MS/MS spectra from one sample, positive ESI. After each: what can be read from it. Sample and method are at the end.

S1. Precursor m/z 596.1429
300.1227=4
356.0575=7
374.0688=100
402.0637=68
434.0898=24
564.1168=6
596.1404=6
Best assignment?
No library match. Ranked ion formulas (unconfirmed): C26H30NO13S+ (97% of fragment height). Under C26H30NO13S+: peaks explained: 564.1168 C25H26NO12S+, 434.0898 C20H20NO8S+, 402.0637 C19H16NO7S+, 374.0688 C18H16NO6S+, 356.0575 C18H14NO5S+, 300.1227 C17H18NO4+. Precursor loses C6H10O5 to 434.0898. Retention time: 5.7 min.

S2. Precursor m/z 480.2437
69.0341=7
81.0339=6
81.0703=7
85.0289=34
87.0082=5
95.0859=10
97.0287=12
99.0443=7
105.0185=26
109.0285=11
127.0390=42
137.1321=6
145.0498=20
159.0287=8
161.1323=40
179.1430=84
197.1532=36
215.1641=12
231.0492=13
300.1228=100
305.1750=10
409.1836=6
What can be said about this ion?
Ion C21H38NO11+, likely [M+NH4]+ of C21H34O11; structure open. Retention time: 5.7 min.
Assigned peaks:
69.0341 = C4H5O+
81.0339 = C5H5O+
81.0703 = C6H9+
85.0289 = C4H5O2+
87.0082 = C3H3O3+
95.0859 = C7H11+
97.0287 = C5H5O2+
99.0443 = C5H7O2+
105.0185 = C3H5O4+
109.0285 = C6H5O2+
127.0390 = C6H7O3+
137.1321 = C10H17+
145.0498 = C6H9O4+
159.0287 = C6H7O5+
161.1323 = C12H17+
179.1430 = C12H19O+
197.1532 = C12H21O2+
215.1641 = C12H23O3+
231.0492 = C9H11O7+
305.1750 = C18H25O4+
409.1836 = C21H29O8+ loss of H9NO3

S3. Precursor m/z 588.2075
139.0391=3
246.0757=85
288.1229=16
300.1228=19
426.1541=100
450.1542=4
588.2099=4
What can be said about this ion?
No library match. Ranked ion formulas (unconfirmed): C29H34NO12+ (97% of fragment height). Under C29H34NO12+: assigned ions: 426.1541 C23H24NO7+, 300.1228 C17H18NO4+, 288.1229 C16H18NO4+, 246.0757 C13H12NO4+. Precursor loses C6H10O5 to 426.1541. Retention time: 5.7 min.

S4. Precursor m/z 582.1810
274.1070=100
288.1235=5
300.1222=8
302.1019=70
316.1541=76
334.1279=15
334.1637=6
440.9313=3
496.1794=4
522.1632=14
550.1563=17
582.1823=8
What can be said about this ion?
Best ion formula, uncertain: C26H32NO14+. Retention time: 5.7 min.
Assigned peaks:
274.1070 = C15H16NO4+
288.1235 = C16H18NO4+
300.1222 = C17H18NO4+
302.1019 = C16H16NO5+
316.1541 = C18H22NO4+
334.1279 = C17H20NO6+
334.1637 = C18H24NO5+
522.1632 = C24H28NO12+ loss of C2H4O2
550.1563 = C25H28NO13+ loss of CH4O
582.1823 = precursor

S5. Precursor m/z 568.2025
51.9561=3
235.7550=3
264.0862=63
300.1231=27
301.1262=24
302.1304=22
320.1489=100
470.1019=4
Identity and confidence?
Ion C26H34NO13+, likely [M+H]+ of C26H33NO13; structure open. This scan alone may not settle the call. Retention time: 5.7 min.
Assigned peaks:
264.0862 = C13H14NO5+
300.1231 = C17H18NO4+
302.1304 = C21H18O2+•
320.1489 = C17H22NO5+

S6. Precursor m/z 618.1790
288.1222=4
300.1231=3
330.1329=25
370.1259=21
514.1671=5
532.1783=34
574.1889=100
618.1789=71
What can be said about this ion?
Best ion formula, uncertain: C27H33NNaO14+. Retention time: 5.7 min.
Assigned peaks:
370.1259 = C18H21NNaO6+
514.1671 = C24H29NNaO10+
532.1783 = C24H31NNaO11+ loss of C3H2O3
574.1889 = C26H33NNaO12+ loss of CO2
618.1789 = precursor

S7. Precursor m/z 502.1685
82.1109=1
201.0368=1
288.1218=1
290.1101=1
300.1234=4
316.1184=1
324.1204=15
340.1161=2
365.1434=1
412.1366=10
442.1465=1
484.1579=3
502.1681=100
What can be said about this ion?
Ion C23H29NNaO10+, likely [M+Na]+ of C23H29NO10; structure open. Retention time: 5.8 min.
Assigned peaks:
201.0368 = C6H10NaO6+
300.1234 = C17H18NO4+
316.1184 = C17H18NO5+
324.1204 = C17H19NNaO4+
340.1161 = C17H19NNaO5+
412.1366 = C20H23NNaO7+ loss of C3H6O3
442.1465 = C21H25NNaO8+ loss of C2H4O2
484.1579 = C23H27NNaO9+ loss of H2O
502.1681 = precursor

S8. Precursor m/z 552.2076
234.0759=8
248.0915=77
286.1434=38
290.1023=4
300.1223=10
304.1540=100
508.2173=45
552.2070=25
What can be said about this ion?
Ion C26H34NO12+, likely [M+H]+ of C26H33NO12; structure open. Retention time: 5.9 min.
Assigned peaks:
234.0759 = C12H12NO4+
248.0915 = C13H14NO4+
286.1434 = C17H20NO3+
290.1023 = C15H16NO5+
300.1223 = C17H18NO4+
304.1540 = C17H22NO4+
508.2173 = C25H34NO10+ loss of CO2
552.2070 = precursor

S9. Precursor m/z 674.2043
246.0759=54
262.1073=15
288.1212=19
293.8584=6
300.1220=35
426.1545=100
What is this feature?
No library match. Ranked ion formulas (unconfirmed): C25H41NO18P+ (93% of fragment height); C30H37NNaO15+ (93% of fragment height). Retention time: 5.9 min.

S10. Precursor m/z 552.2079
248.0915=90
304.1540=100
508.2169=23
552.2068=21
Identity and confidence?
Ion C26H34NO12+, likely [M+H]+ of C26H33NO12; structure open. Retention time: 5.9 min.
Assigned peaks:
248.0915 = C13H14NO4+
304.1540 = C17H22NO4+
508.2169 = C25H34NO10+ loss of CO2
552.2068 = precursor

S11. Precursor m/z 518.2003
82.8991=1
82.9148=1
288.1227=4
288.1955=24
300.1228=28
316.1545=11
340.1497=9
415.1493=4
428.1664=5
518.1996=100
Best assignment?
Best ion formula, uncertain: C26H32NO10+. This ion alone may not settle the call. Retention time: 5.9 min.
Assigned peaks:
288.1227 = C16H18NO4+
288.1955 = C18H26NO2+
300.1228 = C17H18NO4+
316.1545 = C18H22NO4+
415.1493 = C18H25NO10+•
428.1664 = C20H28O10+•
518.1996 = precursor

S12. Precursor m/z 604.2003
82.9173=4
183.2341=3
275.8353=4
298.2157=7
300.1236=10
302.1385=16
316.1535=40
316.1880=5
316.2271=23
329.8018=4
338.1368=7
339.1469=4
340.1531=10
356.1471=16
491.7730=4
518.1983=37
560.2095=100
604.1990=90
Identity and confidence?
Ion C27H35NNaO13+, likely [M+Na]+ of C27H35NO13; structure open. Retention time: 5.9 min.
Assigned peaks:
300.1236 = C17H18NO4+
302.1385 = C17H20NO4+
316.1880 = C17H27NNaO3+
316.2271 = C20H30NO2+
338.1368 = C18H21NNaO4+
356.1471 = C18H23NNaO5+
518.1983 = C24H33NNaO10+ loss of C3H2O3
560.2095 = C26H35NNaO11+ loss of CO2
604.1990 = precursor

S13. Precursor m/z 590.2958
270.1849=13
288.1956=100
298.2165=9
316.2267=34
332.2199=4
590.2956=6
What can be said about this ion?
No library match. Ranked ion formulas (unconfirmed): C31H44NO10+ (100% of fragment height). Under C31H44NO10+: main product ions: 316.2267 C20H30NO2+, 298.2165 C20H28NO+, 288.1956 C18H26NO2+, 270.1849 C18H24NO+. Retention time: 5.9 min.

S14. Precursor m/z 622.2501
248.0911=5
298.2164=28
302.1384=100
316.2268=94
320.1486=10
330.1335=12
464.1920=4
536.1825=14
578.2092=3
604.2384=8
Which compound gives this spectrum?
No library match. Formula: undetermined. Retention time: 6.0 min.

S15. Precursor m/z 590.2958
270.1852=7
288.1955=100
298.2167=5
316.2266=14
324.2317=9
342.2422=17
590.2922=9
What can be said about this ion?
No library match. Ranked ion formulas (unconfirmed): C31H44NO10+ (96% of fragment height). Under C31H44NO10+: peaks explained: 342.2422 C22H32NO2+, 324.2317 C22H30NO+, 316.2266 C20H30NO2+, 298.2167 C20H28NO+, 288.1955 C18H26NO2+, 270.1852 C18H24NO+. Retention time: 6.0 min.

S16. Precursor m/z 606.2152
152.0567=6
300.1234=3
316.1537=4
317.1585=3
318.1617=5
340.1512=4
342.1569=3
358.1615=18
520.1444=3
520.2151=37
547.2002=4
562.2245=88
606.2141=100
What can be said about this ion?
Ion C27H37NNaO13+, likely [M+Na]+ of C27H37NO13; structure open. Class: Quinolines and derivatives. This ion alone may not settle the call. Retention time: 6.0 min.
Assigned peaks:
316.1537 = C18H22NO4+
340.1512 = C18H23NNaO4+
358.1615 = C18H25NNaO5+
520.2151 = C24H35NNaO10+ loss of C3H2O3
562.2245 = C26H37NNaO11+ loss of CO2
606.2141 = precursor

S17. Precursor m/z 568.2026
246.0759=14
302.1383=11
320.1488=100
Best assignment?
Best ion formula, uncertain: C26H34NO13+. Retention time: 6.0 min.
Assigned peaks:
246.0759 = C13H12NO4+
302.1383 = C17H20NO4+
320.1488 = C17H22NO5+

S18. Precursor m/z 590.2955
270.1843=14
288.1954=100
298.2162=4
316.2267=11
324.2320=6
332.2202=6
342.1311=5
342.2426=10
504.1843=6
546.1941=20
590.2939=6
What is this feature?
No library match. Ranked ion formulas (unconfirmed): C31H44NO10+ (81% of fragment height). Under C31H44NO10+: peaks explained: 504.1843 C25H30NO10+, 342.2426 C22H32NO2+, 324.2320 C22H30NO+, 316.2267 C20H30NO2+, 298.2162 C20H28NO+, 288.1954 C18H26NO2+, 270.1843 C18H24NO+. Retention time: 6.0 min.

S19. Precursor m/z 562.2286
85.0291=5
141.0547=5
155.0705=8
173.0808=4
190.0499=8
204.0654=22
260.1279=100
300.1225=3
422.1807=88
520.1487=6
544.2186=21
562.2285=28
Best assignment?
The ion is C28H36NO11+. This scan alone may not settle the call. Retention time: 6.0 min.
Assigned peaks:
85.0291 = C4H5O2+
141.0547 = C7H9O3+
155.0705 = C8H11O3+
173.0808 = C8H13O4+
190.0499 = C10H8NO3+
204.0654 = C11H10NO3+
260.1279 = C15H18NO3+
422.1807 = C21H28NO8+
544.2186 = C28H34NO10+ loss of H2O
562.2285 = precursor

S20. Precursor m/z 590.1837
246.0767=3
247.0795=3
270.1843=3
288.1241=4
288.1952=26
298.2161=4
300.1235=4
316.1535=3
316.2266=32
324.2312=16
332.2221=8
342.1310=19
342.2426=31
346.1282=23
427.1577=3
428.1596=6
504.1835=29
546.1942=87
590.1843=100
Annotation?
Best ion formula, uncertain: C26H33NNaO13+. This ion alone may not settle the call. Retention time: 6.0 min.
Assigned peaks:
288.1241 = C16H18NO4+
288.1952 = C18H26NO2+
298.2161 = C20H28NO+
300.1235 = C17H18NO4+
316.2266 = C20H30NO2+
332.2221 = C20H30NO3+
342.1310 = C17H21NNaO5+
346.1282 = C18H20NO6+
504.1835 = C23H31NNaO10+ loss of C3H2O3
546.1942 = C25H33NNaO11+ loss of CO2
590.1843 = precursor

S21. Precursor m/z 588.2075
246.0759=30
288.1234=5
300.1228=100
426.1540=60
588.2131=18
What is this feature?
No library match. Ranked ion formulas (unconfirmed): C29H34NO12+ (83% of fragment height). Under C29H34NO12+: fragment formulas: 426.1540 C23H24NO7+, 300.1228 C17H18NO4+, 288.1234 C16H18NO4+, 246.0759 C13H12NO4+. Precursor loses C6H10O5 to 426.1540. Retention time: 6.0 min.

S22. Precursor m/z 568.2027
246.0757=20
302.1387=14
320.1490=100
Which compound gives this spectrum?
Best ion formula, uncertain: C26H34NO13+. Retention time: 6.0 min.
Assigned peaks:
246.0757 = C13H12NO4+
302.1387 = C17H20NO4+
320.1490 = C17H22NO5+

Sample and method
Organism or sample type: Ptelea trifoliata
MS platform: Orbitrap Fusion
Study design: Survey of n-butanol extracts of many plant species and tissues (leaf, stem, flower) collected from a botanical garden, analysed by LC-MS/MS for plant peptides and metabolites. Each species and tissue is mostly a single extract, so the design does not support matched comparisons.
Material: flower
Setting: botanical garden, adult live plants
Title: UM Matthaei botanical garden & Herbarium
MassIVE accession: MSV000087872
